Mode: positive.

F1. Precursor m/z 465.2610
55.0187:9[C3H3O+] 55.0551:22[C4H7+] 57.0344:8[C3H5O+] 57.0706:8[C4H9+] 67.0550:9[C5H7+] 69.0707:27[C5H9+] 71.0861:5[C5H11+] 73.0291:7[C3H5O2+] 79.0547:4[C6H7+] 81.0706:12[C6H9+] 83.0861:19[C6H11+] 93.0703:7[C7H9+] 95.0859:8[C7H11+] 97.1017:13[C7H13+] 98.9846:57[H4O4P+] 111.1171:4 121.1015:7[C9H13+] 135.1168:4 155.0103:42[C3H8O5P+] 237.2212:9[C16H29O+] 311.2578:100[C19H35O3+] 447.2505:13[C22H40O7P+ loss of H2O]
Call: Likely the lipid LPG 16:1 (C22H43O9P, [M+H-H2O]+). (p = 0.70). Energy setting: 27.5.

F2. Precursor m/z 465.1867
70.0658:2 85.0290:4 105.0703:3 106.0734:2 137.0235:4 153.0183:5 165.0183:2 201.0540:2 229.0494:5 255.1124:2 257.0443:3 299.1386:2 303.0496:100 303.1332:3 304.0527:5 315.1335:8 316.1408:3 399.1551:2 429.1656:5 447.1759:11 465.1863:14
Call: Losses from the precursor: H2O to 447.1759. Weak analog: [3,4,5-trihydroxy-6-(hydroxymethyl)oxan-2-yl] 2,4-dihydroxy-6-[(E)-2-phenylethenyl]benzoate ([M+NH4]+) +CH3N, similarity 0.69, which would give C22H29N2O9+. Energy setting: 27.5.

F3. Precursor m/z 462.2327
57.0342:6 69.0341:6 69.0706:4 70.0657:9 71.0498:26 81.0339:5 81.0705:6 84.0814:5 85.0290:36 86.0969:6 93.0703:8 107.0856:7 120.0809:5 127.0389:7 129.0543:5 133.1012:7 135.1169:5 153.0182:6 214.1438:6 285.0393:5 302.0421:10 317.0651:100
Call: Small ions: 133.1012 C10H13+, 127.0389 C6H7O3+, 107.0856 C8H11+, 93.0703 C7H9+, 86.0969 C5H12N+, 85.0290 C4H5O2+, 81.0705 C6H9+, 81.0339 C5H5O+, 70.0657 C4H8N+, 69.0341 C4H5O+. Energy setting: 27.5.

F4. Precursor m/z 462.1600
53.0395:4 69.0343:7[C4H5O+] 70.0660:3 81.0341:7[C5H5O+] 84.0815:4 85.0290:18[C4H5O2+] 86.0970:20 87.0082:7[C3H3O3+] 95.0496:4[C6H7O+] 97.0288:10[C5H5O2+] 99.0443:4 105.0338:100[C7H5O+] 109.0287:5[C6H5O2+] 110.0717:10 123.0441:4 127.0390:11[C6H7O3+] 129.1022:3 145.0498:5[C6H9O4+] 179.0702:36[C10H11O3+] 197.0808:38[C10H13O4+] 197.1166:5[C11H17O3+] 303.0498:9
Call: Ion formula probably C19H28NO12+. (p = 0.80). Energy setting: 27.5.

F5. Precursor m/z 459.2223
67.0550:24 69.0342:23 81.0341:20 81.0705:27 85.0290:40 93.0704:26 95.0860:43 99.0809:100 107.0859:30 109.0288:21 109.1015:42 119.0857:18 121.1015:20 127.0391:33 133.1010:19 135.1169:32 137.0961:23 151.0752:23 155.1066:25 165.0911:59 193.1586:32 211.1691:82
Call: Losses from the precursor: C12H20O10 to 135.1169. Small ions: 155.1066 C9H15O2+, 137.0961 C9H13O+, 135.1169 C10H15+, 133.1010 C10H13+, 127.0391 C6H7O3+, 121.1015 C9H13+, 119.0857 C9H11+, 109.1015 C8H13+, 109.0288 C6H5O2+, 107.0859 C8H11+, 99.0809 C6H11O+, 95.0860 C7H11+, 93.0704 C7H9+, 85.0290 C4H5O2+, 81.0705 C6H9+, 81.0341 C5H5O+. Energy setting: 27.5.

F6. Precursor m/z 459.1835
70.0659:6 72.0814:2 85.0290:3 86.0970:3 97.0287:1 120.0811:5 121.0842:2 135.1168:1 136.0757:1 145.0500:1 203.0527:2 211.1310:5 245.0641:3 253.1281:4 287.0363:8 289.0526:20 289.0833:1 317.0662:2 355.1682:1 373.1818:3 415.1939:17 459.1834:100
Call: Losses from the precursor: CO2 to 415.1939. Small ions: 145.0500 C6H9O4+, 136.0757 C8H10NO+, 135.1168 C10H15+, 120.0811 C8H10N+, 97.0287 C5H5O2+, 86.0970 C5H12N+, 85.0290 C4H5O2+, 72.0814 C4H10N+. Energy setting: 27.5.

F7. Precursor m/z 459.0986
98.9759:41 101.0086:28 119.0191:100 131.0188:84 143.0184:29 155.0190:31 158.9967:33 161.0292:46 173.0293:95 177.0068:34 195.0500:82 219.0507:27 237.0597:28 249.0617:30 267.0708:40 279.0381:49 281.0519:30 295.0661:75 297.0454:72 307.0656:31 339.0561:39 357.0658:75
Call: Losses from the precursor: C6H10O5 to 297.0454. Energy setting: 27.5.

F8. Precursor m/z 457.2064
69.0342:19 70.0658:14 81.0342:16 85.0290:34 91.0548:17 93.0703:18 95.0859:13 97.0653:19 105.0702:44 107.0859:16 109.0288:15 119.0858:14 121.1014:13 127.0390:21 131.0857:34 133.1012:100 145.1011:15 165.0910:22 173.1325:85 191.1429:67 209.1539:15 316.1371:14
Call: Losses from the precursor: C12H20O10 to 133.1012. Small ions: 173.1325 C13H17+, 145.1011 C11H13+, 133.1012 C10H13+, 131.0857 C10H11+, 127.0390 C6H7O3+, 121.1014 C9H13+, 119.0858 C9H11+, 109.0288 C6H5O2+, 107.0859 C8H11+, 105.0702 C8H9+, 97.0653 C6H9O+, 95.0859 C7H11+, 93.0703 C7H9+, 91.0548 C7H7+, 85.0290 C4H5O2+. Energy setting: 27.5.

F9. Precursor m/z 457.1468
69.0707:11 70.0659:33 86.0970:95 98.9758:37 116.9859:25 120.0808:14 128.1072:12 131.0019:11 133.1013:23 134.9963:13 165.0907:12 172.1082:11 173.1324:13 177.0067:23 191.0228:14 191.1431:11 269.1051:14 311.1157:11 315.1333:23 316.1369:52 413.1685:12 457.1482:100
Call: Small ions: 173.1324 C13H17+, 172.1082 C7H14N3O2+, 133.1013 C10H13+, 128.1072 C7H14NO+, 120.0808 C8H10N+, 86.0970 C5H12N+. Energy setting: 27.5.

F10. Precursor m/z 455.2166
55.0551:15[C4H7+] 57.0341:9[C3H5O+] 67.0550:45[C5H7+] 69.0707:14[C5H9+] 79.0549:31[C6H7+] 81.0705:40[C6H9+] 91.0548:16[C7H7+] 93.0704:24[C7H9+] 95.0860:37[C7H11+] 105.0701:9[C8H9+] 107.0858:9[C8H11+] 109.1017:12[C8H13+] 119.0858:8[C9H11+] 120.9663:68 121.1012:8[C9H13+] 133.1015:7[C10H13+] 174.9847:13 195.0033:8[C3H9NaO6P+] 213.0006:9 335.2579:100 357.2398:47[C21H34NaO3+ loss of H3PO4] 455.2160:70[precursor]
Call: Composition C21H37NaO7P+; not identified further. Likely class: Glycerophospholipids. (p = 0.99). Energy setting: 27.5.

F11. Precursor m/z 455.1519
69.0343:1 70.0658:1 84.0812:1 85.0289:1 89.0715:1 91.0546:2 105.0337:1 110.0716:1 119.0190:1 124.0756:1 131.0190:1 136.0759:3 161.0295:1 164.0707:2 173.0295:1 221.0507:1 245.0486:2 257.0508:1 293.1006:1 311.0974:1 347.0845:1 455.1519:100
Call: Losses from the precursor: C6H10O5 to 293.1006. Small ions: 136.0759 C8H10NO+, 124.0756 C7H10NO+, 110.0716 C5H8N3+, 91.0546 C7H7+, 89.0715 C3H9N2O+, 85.0289 C4H5O2+, 84.0812 C5H10N+, 70.0658 C4H8N+. Energy setting: 27.5.

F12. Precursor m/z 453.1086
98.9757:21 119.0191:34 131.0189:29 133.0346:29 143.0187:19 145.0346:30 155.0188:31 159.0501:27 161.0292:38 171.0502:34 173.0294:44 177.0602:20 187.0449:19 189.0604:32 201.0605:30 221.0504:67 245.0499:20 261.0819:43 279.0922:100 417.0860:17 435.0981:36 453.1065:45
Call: Losses from the precursor: H2O to 435.0981. Energy setting: 27.5.

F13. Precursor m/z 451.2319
55.0550:31[C4H7+] 67.0549:21[C5H7+] 79.0547:16[C6H7+] 81.0705:34[C6H9+] 83.0860:17[C6H11+] 91.0548:24[C7H7+] 93.0702:20[C7H9+] 95.0133:13[C5H3O2+] 95.0858:20[C7H11+] 105.0702:21[C8H9+] 107.0490:13[C7H7O+] 109.1015:17[C8H13+] 119.0858:18[C9H11+] 131.0854:16[C10H11+] 133.1012:13[C10H13+] 243.1015:35[C15H15O3+] 261.1125:22[C15H17O4+] 289.1089:15 307.1180:20[C16H19O6+] 325.1275:100 433.2219:18[C24H33O7+ loss of H2O] 451.2324:13[precursor]
Call: Ion formula probably C24H35O8+. (p = 0.53). Energy setting: 27.5.

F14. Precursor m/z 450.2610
55.0550:12[C4H7+] 67.0548:59[C5H7+] 69.0706:19[C5H9+] 79.0546:32[C6H7+] 81.0704:46[C6H9+] 93.0702:30[C7H9+] 95.0858:52[C7H11+] 98.9847:63[H4O4P+] 105.0708:13[C8H9+] 107.0857:22[C8H11+] 121.1012:15[C9H13+] 135.1164:14[C10H15+] 155.0104:16[C3H8O5P+] 261.2224:29[C18H29O+] 284.7890:14 307.7205:14 335.2574:100 417.4811:15
Call: Composition C21H41NO7P+; not identified further. Likely class: Glycerophospholipids. (p = 0.99). Energy setting: 27.5.

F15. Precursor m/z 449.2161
55.0550:7[C4H7+] 67.0550:21[C5H7+] 69.0706:7[C5H9+] 79.0549:37[C6H7+] 81.0705:100[C6H9+] 91.0547:19[C7H7+] 93.0703:16[C7H9+] 95.0860:13[C7H11+] 105.0702:21[C8H9+] 107.0859:12[C8H11+] 109.0651:32[C7H9O+] 109.1017:7[C8H13+] 119.0857:12[C9H11+] 131.0855:11[C10H11+] 133.1013:13[C10H13+] 145.1010:7[C11H13+] 147.1168:14[C11H15+] 149.0965:8[C10H13O+] 257.1900:7[C18H25O+] 275.2004:47[C18H27O2+] 293.2108:7[C18H29O3+] 449.2170:19[precursor]
Call: Ion formula probably C24H33O8+. (p = 0.53). Energy setting: 27.5.

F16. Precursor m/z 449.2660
55.0550:18[C4H7+] 57.0344:16[C3H5O+] 57.0706:9[C4H9+] 67.0550:37[C5H7+] 69.0707:24[C5H9+] 69.8836:14 79.0549:15[C6H7+] 81.0705:46[C6H9+] 83.0862:15[C6H11+] 91.0548:11[C7H7+] 93.0703:11[C7H9+] 95.0860:36[C7H11+] 98.9847:14[H4O4P+] 105.0702:11[C8H9+] 107.0860:9[C8H11+] 109.1015:17[C8H13+] 113.0001:100[CH6O4P+] 136.9999:10[C3H6O4P+] 155.0103:13[C3H8O5P+] 169.0263:22[C4H10O5P+] 187.0363:8[C4H12O6P+] 337.2732:98[C21H37O3+]
Call: Tentatively CCCCCC=CCC=CCCCCCCCC(=O)OCC(O)COP(=O)(O)OC or a related isomer (C22H41O7P, [M+H]+). (p = 0.51). Energy setting: 27.5.
Structure candidates for C22H41O7P [M+H]+, most likely first: CCCCCC=CCC=CCCCCCCCC(=O)OCC(O)COP(=O)(O)OC: 0.51; CCCCCC=CCC=CCCCCCCCC(=O)OC(CO)COP(=O)(O)OC (in silico): 0.04; none of these: 0.45

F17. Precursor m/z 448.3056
57.0708:8[C4H9+] 58.0658:2 70.0659:21[C4H8N+] 71.0861:3 88.0762:23[C4H10NO+] 91.0547:3 102.0917:18[C5H12NO+] 104.0263:2 132.0206:8 136.0155:7 147.0440:29[C9H7O2+] 148.0511:2 149.0233:2 175.0390:53[C10H7O3+] 176.0448:3 180.0415:13[C9H8O4+•] 191.0701:3 219.0651:88[C12H11O4+] 220.0689:2 256.2634:53[C16H34NO+] 257.2666:2 448.3055:100[precursor]
Call: Ion formula probably C26H42NO5+. (p = 0.51). Energy setting: 27.5.

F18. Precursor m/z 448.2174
81.0705:32[C6H9+] 83.0499:22[C5H7O+] 93.0702:33[C7H9+] 105.0702:44[C8H9+] 107.0856:29[C8H11+] 121.0651:28[C8H9O+] 125.0595:26[C7H9O2+] 143.0700:26[C7H11O3+] 145.1010:62[C11H13+] 159.1165:39[C12H15+] 163.1117:70[C11H15O+] 173.0958:44[C12H13O+] 187.1119:47[C13H15O+] 205.1213:34 215.1063:57[C14H15O2+] 233.1171:100[C14H17O3+] 251.1280:90[C14H19O4+] 271.0551:45 285.0754:22 286.0788:54 287.0546:99 317.0658:28
Call: C20H34NO10+; most likely C20H30O10 as [M+NH4]+. No structure assigned. (p = 0.80). Energy setting: 27.5.
Structure candidates for C20H30O10 [M+NH4]+, most likely first: CC(C=CC(=O)O)=CC=CCC(OC1OC(CO)C(O)C(O)C1O)C(C)CC(=O)O: 0.44; none of these: 0.56

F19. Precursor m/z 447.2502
55.0550:25[C4H7+] 57.0343:35[C3H5O+] 67.0550:46[C5H7+] 69.0706:25[C5H9+] 79.0548:32[C6H7+] 81.0705:59[C6H9+] 83.0861:17[C6H11+] 91.0547:14[C7H7+] 93.0703:39[C7H9+] 95.0860:45[C7H11+] 98.9843:28[H4O4P+] 107.0857:22[C8H11+] 109.1015:21[C8H13+] 113.0001:100[CH6O4P+] 121.1013:19[C9H13+] 136.9997:31[C3H6O4P+] 155.0103:25[C3H8O5P+] 169.0259:19[C4H10O5P+] 261.2210:19[C18H29O+] 311.2578:21[C19H35O3+] 335.2576:87[C21H35O3+] 447.2498:42[precursor]
Call: Ion formula probably C22H40O7P+. (p = 0.54). Energy setting: 27.5.
Structure candidates for C22H39O7P [M+H]+, most likely first: CCC=CCC=CCC=CCCCCCCCC(=O)OCC(O)COP(=O)(O)OC (in silico): 0.17; none of these: 0.83

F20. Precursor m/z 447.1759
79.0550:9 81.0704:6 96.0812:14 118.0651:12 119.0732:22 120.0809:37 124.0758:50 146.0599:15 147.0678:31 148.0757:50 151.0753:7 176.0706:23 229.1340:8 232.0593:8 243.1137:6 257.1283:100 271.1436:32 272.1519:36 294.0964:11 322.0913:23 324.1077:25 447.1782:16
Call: Losses from the precursor: C6H8O6 to 271.1436. Small ions: 146.0599 C9H8NO+, 124.0758 C7H10NO+, 120.0809 C8H10N+, 118.0651 C8H8N+, 96.0812 C6H10N+, 81.0704 C6H9+. Energy setting: 27.5.

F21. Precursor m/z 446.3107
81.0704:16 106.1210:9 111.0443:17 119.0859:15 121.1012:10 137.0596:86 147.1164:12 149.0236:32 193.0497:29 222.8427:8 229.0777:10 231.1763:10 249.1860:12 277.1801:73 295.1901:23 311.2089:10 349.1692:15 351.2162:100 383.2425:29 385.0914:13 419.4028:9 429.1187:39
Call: Formula candidates: C23H44NO7+, score 0.55. If C23H44NO7+: fragments: 383.2425 C21H35O6+, 351.2162 C20H31O5+, 193.0497 C10H9O4+, 149.0236 C8H5O3+, 147.1164 C11H15+, 137.0596 C8H9O2+, 121.1012 C9H13+, 119.0859 C9H11+, 111.0443 C6H7O2+, 81.0704 C6H9+. Energy setting: 27.5.

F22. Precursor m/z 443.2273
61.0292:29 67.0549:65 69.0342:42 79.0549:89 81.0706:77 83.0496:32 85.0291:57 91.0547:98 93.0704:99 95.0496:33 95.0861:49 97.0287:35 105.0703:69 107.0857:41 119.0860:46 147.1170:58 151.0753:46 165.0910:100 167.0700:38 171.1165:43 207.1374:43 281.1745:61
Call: Losses from the precursor: C6H10O5 to 281.1745. Small ions: 147.1170 C11H15+, 119.0860 C9H11+, 107.0857 C8H11+, 105.0703 C8H9+, 97.0287 C5H5O2+, 95.0861 C7H11+, 95.0496 C6H7O+, 93.0704 C7H9+, 91.0547 C7H7+, 83.0496 C5H7O+, 79.0549 C6H7+. Energy setting: 27.5.

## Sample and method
Source given for the study: Opuntia dillenii
Mass spectrometer: Q Exactive
Study: Reference metabolome of Opuntia dillenii, several tissues, redundant spectra removed
